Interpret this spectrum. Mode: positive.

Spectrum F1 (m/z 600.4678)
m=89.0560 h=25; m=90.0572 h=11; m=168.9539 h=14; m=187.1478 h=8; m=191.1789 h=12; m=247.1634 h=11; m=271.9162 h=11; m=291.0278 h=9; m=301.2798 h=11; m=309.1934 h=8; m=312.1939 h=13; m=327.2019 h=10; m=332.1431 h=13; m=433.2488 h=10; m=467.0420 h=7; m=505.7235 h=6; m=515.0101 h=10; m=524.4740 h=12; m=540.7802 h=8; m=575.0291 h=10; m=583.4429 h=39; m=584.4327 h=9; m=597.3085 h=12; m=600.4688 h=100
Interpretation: Composition C30H66NO10+; not identified further. A better scan would help confirm this. RT = 8.4 min

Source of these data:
Sample origin: Citrus medica
Instrument: maXis 4G
Strain: Citron
Extract: ethanol
Material: leaf
Project: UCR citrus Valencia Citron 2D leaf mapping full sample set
